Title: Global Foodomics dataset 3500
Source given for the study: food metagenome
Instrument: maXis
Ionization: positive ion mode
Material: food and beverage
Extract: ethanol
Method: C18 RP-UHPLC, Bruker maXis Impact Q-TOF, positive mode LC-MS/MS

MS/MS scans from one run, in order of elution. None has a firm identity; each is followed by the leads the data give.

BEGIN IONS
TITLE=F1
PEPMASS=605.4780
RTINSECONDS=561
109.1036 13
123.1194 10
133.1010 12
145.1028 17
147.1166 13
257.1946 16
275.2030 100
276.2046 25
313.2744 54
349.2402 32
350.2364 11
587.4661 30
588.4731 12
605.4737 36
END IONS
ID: Low-mass fragments fit 145.1028 C11H13+.

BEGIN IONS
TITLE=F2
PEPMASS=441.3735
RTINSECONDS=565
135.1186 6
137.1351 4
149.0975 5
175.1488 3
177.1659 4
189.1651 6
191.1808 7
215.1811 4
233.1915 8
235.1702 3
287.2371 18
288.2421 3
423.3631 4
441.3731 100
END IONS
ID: [M+H]+ of C30H48O2, probably 11-oxo-alpha-amyrin, CC1CCC2(C)CCC3(C)C(=CC(=O)C4C5(C)CCC(O)C(C)(C)C5CCC43C)C2C1C. Likely class: Prenol lipids.
Peak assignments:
441.3731 C30H49O2+ (precursor)
423.3631 C30H47O+ (H2O lost)
235.1702 C15H23O2+
233.1915 C16H25O+
215.1811 C16H23+
191.1808 C14H23+
189.1651 C14H21+
177.1659 C13H21+
175.1488 C13H19+
149.0975 C10H13O+
135.1186 C10H15+
Chance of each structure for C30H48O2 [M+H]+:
11-oxo-alpha-amyrin, CC1CCC2(C)CCC3(C)C(=CC(=O)C4C5(C)CCC(O)C(C)(C)C5CCC43C)C2C1C 0.72
11-oxo-beta-amyrin, CC1(C)CCC2(C)CCC3(C)C(=CC(=O)C4C5(C)CCC(O)C(C)(C)C5CCC43C)C2C1 0.16
not listed 0.12

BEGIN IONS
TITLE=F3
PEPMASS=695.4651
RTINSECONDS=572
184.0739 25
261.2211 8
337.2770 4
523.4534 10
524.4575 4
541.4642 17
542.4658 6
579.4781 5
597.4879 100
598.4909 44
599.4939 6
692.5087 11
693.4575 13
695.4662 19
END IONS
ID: The ion is C39H68O8P+.

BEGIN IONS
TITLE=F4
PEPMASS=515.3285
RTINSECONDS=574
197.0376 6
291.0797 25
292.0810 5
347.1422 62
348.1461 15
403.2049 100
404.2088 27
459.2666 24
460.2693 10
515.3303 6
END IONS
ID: Ion C31H48O4P+, likely [M+H]+ of C31H47O4P; structure open.
Peak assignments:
515.3303 C31H48O4P+ (precursor)
459.2666 C27H40O4P+ (C4H8 lost)
403.2049 C23H32O4P+ (C8H16 lost)
347.1422 C19H24O4P+ (C12H24 lost)
291.0797 C15H16O4P+
197.0376 C9H10O3P+
Chance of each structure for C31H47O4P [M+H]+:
CC(=O)CP(=O)(Oc1ccc(C(C)(C)C)cc1C(C)(C)C)Oc1ccc(C(C)(C)C)cc1C(C)(C)C (in silico) 0.06
CC(C)(C)c1cc2c(c(C(C)(C)C)c1)OP(=O)(O)Oc1c(cc(C(C)(C)C)cc1C(C)(C)C)CCC2 0.06
not listed 0.88

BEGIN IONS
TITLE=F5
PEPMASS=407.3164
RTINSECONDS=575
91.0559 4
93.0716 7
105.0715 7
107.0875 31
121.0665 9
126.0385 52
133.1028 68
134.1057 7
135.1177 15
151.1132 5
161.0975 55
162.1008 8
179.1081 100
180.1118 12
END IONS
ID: Ion C25H43O4+, likely [M+H]+ of C25H42O4; structure open.
Peak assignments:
179.1081 C11H15O2+
161.0975 C11H13O+
151.1132 C10H15O+
135.1177 C10H15+
133.1028 C10H13+
121.0665 C8H9O+
105.0715 C8H9+
93.0716 C7H9+
91.0559 C7H7+
Chance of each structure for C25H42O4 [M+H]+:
CCCCCCCCCCCCCC(=O)OC1CC(C)(C)C2=CC(=O)OC2(C)C1 (in silico) 0.21
not listed 0.79

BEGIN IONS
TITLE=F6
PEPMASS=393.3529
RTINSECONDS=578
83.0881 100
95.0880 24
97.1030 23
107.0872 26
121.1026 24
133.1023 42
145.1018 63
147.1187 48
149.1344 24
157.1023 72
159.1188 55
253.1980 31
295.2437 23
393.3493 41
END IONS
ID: Low-mass fragments fit 159.1188 C12H15+, 157.1023 C12H13+, 149.1344 C11H17+, 147.1187 C11H15+, 145.1018 C11H13+, 133.1023 C10H13+, 121.1026 C9H13+, 107.0872 C8H11+, 97.1030 C7H13+.

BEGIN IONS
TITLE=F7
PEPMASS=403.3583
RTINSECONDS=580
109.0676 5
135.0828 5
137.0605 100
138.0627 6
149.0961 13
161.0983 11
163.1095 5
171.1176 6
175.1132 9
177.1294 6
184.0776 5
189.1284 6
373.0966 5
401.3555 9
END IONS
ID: Ranked ion formulas (unconfirmed): C27H47O2+ (score 0.70, explains 45%). If right, neutral C27H46O2, [M+H]+. Under C27H47O2+: peaks explained: 189.1284 C13H17O+, 177.1294 C12H17O+, 175.1132 C12H15O+, 171.1176 C13H15+, 161.0983 C11H13O+, 137.0605 C8H9O2+.

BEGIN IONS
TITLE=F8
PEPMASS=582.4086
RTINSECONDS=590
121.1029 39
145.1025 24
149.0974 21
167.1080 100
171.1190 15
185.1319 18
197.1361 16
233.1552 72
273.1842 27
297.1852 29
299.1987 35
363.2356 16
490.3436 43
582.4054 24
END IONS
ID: Low-mass fragments fit 171.1190 C13H15+, 145.1025 C11H13+, 121.1029 C9H13+.

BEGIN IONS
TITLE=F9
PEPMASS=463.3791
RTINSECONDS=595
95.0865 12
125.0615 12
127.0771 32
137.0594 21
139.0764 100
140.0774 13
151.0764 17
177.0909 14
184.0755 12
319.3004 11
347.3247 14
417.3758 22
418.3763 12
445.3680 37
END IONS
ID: Ion C29H51O4+, likely [M+H]+ of C29H50O4; structure open.
Peak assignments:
417.3758 C28H49O2+ (CH2O2 lost)
319.3004 C22H39O+ (C7H12O3 lost)
184.0755 C9H12O4+•
151.0764 C9H11O2+
139.0764 C8H11O2+
127.0771 C7H11O2+
125.0615 C7H9O2+
95.0865 C7H11+
Chance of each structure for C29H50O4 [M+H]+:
Alpha-Tocospiro A, CC(=O)C1(O)C(C)=C(C)C(=O)C12CCC(C)(CCCC(C)CCCC(C)CCCC(C)C)O2 0.15
CC(=O)C12OC(C)(CCCC(C)CCCC(C)CCCC(C)C)CCC1(O)C(=O)C(C)=C2C 0.09
CC1=C(CCC(C)(O)CCCC(C)CCCC(C)CCCC(C)C)C(=O)C2(C)OC2(C)C1=O 0.05
CC1=C(C)C(=O)C2(C)OC(C)(CCCC(C)CCCC(C)CCCC(C)C)CCC2(O)C1=O 0.04
CC1=C(C)C(=O)C2(CCC(C)(O)CCCC(C)CCCC(C)CCCC(C)C)OC2(C)C1=O 0.04
not listed 0.63

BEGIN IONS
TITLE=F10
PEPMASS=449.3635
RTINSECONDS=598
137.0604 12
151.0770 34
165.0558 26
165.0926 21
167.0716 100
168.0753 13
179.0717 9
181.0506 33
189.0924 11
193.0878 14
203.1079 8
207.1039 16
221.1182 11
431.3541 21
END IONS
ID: Ion C28H49O4+, likely [M+H]+ of C28H48O4; structure open.
Peak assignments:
431.3541 C28H47O3+ (H2O lost)
221.1182 C13H17O3+
207.1039 C12H15O3+
203.1079 C13H15O2+
193.0878 C11H13O3+
189.0924 C12H13O2+
181.0506 C9H9O4+
179.0717 C10H11O3+
167.0716 C9H11O3+
165.0926 C10H13O2+
165.0558 C9H9O3+
151.0770 C9H11O2+
137.0604 C8H9O2+
Chance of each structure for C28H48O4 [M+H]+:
CCCCCCCCCCCCCCCCCCCC(=O)c1c(O)cc(OC)cc1OC (in silico) 0.13
not listed 0.87

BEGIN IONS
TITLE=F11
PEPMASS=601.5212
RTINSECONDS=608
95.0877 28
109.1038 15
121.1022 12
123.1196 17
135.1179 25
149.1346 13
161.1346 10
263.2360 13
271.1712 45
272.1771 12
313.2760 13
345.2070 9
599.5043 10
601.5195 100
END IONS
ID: Ion formula probably C39H69O4+. A better scan would help confirm this.

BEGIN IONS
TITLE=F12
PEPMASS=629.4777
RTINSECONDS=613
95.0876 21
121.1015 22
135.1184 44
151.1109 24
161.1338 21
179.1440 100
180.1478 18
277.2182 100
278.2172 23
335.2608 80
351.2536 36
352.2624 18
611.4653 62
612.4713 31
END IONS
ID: Ion C39H65O6+, likely [M+H]+ of C39H64O6; structure open.
Peak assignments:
352.2624 C21H36O4+•
351.2536 C21H35O4+
335.2608 C21H35O3+
277.2182 C18H29O2+
179.1440 C12H19O+
161.1338 C12H17+
135.1184 C10H15+
121.1015 C9H13+

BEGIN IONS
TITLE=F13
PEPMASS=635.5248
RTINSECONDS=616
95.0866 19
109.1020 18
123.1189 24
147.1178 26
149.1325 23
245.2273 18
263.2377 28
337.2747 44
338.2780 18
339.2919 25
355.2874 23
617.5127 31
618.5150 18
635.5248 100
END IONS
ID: Low-mass fragments fit 147.1178 C11H15+, 109.1020 C8H13+, 95.0866 C7H11+.

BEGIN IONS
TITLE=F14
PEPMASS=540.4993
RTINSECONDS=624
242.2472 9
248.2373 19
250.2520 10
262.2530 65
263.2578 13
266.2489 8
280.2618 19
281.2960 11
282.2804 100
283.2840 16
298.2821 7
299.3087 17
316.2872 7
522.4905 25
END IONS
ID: The ion is C33H66NO4+.

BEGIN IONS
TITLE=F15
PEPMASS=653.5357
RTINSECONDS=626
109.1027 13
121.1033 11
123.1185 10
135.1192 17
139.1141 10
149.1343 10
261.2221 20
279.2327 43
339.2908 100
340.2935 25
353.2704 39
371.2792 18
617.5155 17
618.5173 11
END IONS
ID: Ion formula probably C39H73O7+.
Peak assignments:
617.5155 C39H69O5+ (2 H2O lost)
353.2704 C21H37O4+
339.2908 C21H39O3+
279.2327 C18H31O2+
261.2221 C18H29O+
149.1343 C11H17+
123.1185 C9H15+
109.1027 C8H13+

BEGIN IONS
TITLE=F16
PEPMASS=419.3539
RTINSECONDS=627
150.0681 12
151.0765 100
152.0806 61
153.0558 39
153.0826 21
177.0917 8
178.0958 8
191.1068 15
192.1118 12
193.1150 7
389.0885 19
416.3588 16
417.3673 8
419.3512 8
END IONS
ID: Ion formula probably C27H47O3+.
Peak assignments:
419.3512 C27H47O3+ (precursor)
177.0917 C11H13O2+
153.0558 C8H9O3+
151.0765 C9H11O2+
150.0681 C9H10O2+•

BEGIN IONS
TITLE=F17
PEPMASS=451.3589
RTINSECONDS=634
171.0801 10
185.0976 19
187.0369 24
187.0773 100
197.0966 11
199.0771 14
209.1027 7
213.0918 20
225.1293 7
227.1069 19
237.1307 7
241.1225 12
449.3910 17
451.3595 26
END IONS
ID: [M+H]+ of C31H46O2; a weak lead is Phylloquinone, CC(=CCC1=C(C)C(=O)c2ccccc2C1=O)CCCC(C)CCCC(C)CCCC(C)C or something close to it.
Peak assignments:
451.3595 C31H47O2+ (precursor)
237.1307 C17H17O+
225.1293 C16H17O+
213.0918 C14H13O2+
199.0771 C13H11O2+
197.0966 C14H13O+
187.0773 C12H11O2+
185.0976 C13H13O+
Chance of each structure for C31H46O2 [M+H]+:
Phylloquinone, CC(=CCC1=C(C)C(=O)c2ccccc2C1=O)CCCC(C)CCCC(C)CCCC(C)C 0.67
Cc1c2c(c3ccccc3c1O)OC(C)(CCCC(C)CCCC(C)CCCC(C)C)C=C2 0.11
CC(=CCC1=C(C)C(=O)c2ccccc2C1=O)CCCC(C)CCC(C)CCCCC(C)C 0.04
not listed 0.18

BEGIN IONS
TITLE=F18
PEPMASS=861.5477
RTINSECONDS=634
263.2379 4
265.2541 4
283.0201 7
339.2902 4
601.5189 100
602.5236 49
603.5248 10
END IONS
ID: Ion C45H82O13P+, likely [M+H]+ of C45H81O13P; structure open.
Peak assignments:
339.2902 C21H39O3+
265.2541 C18H33O+
263.2379 C18H31O+

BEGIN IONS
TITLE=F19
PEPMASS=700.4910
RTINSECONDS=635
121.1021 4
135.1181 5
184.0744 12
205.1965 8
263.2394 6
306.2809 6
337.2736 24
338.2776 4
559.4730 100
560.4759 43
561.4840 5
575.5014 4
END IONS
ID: The ion is C38H71NO8P+.

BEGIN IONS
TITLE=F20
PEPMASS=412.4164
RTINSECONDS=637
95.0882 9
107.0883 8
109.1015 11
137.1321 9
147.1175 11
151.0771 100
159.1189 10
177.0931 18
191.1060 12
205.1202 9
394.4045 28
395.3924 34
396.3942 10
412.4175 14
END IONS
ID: The ion is C26H54NO2+.

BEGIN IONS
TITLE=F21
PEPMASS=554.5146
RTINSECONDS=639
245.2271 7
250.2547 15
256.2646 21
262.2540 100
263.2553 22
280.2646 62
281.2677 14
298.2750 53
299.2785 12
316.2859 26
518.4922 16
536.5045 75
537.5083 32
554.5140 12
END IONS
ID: A weak lead: Cer 34:1;O3, C34H67NO4, [M+H]+.
Peak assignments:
554.5140 C34H68NO4+ (precursor)
316.2859 C18H38NO3+
298.2750 C18H36NO2+
280.2646 C18H34NO+
262.2540 C18H32N+
256.2646 C16H34NO+
250.2547 C17H32N+
245.2271 C18H29+

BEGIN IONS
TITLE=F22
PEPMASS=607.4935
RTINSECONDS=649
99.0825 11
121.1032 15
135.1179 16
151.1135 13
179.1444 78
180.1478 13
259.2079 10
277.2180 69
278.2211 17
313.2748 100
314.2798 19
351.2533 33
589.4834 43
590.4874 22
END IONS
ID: Ion formula probably C37H67O6+.
Peak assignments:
313.2748 C19H37O3+
277.2180 C18H29O2+
259.2079 C18H27O+
179.1444 C12H19O+
151.1135 C10H15O+
135.1179 C10H15+

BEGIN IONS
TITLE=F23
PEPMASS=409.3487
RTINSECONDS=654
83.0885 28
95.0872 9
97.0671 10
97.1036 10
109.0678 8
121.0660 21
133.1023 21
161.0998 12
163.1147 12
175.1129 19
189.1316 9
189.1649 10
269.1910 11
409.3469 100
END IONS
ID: Ion formula probably C29H45O+.

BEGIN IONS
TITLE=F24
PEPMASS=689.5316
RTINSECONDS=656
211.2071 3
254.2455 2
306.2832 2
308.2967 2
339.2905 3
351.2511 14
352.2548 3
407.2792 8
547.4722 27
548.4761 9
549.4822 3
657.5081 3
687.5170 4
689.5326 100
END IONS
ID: Neutral losses: CH4O to 657.5081.

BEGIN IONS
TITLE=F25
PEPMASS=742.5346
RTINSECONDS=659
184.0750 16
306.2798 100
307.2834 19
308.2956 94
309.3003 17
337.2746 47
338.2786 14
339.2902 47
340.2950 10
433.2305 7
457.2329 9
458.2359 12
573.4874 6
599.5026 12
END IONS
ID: Ion C41H77NO8P+, likely [M+H]+ of C41H76NO8P; structure open.
Peak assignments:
458.2359 C22H37NO7P+
339.2902 C21H39O3+
337.2746 C21H37O3+
308.2956 C20H38NO+
306.2798 C20H36NO+
184.0750 C5H15NO4P+
Chance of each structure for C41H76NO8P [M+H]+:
CCCCCC=CCC=CCCCCCCCC(=O)OCC(O)COP(=O)(O)OCCNC(=O)CCCCCCCCCC=CCCCCCC 0.30
not listed 0.70

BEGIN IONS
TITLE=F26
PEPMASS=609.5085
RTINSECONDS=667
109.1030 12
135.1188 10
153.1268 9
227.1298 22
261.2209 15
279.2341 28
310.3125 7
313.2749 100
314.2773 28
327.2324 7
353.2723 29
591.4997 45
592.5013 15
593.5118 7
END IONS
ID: Ion formula probably C37H69O6+.
Peak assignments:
591.4997 C37H67O5+ (H2O lost)
353.2723 C21H37O4+
313.2749 C19H37O3+
279.2341 C18H31O2+
227.1298 C12H19O4+
135.1188 C10H15+
109.1030 C8H13+

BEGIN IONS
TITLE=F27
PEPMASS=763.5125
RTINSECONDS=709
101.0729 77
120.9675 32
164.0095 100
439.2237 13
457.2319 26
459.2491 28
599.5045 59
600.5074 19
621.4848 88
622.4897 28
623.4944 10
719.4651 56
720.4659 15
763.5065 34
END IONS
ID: Likely the lipid PE 36:4 (C41H74NO8P, [M+Na]+). What was isolated is the M+1 isotope of that ion.

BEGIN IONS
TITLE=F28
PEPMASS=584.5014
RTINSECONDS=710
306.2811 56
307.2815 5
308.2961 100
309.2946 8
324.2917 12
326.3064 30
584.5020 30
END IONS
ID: Ion formula probably C36H67NNaO3+. Another ion of the same compound would help confirm this.
Peak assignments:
584.5020 C36H67NNaO3+ (precursor)
326.3064 C20H40NO2+

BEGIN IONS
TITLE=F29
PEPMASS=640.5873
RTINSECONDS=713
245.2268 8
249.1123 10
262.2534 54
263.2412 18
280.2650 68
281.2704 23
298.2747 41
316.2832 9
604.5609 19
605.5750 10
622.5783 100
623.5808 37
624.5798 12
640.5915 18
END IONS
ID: Ranked ion formulas (unconfirmed): C39H78NO5+ (score 0.92, explains 49%). If right, neutral C39H77NO5, [M+H]+. Under C39H78NO5+: fragment formulas: 622.5783 C39H76NO4+, 298.2747 C18H36NO2+, 280.2650 C18H34NO+, 262.2534 C18H32N+, 245.2268 C18H29+. Neutral losses: H2O to 622.5783.
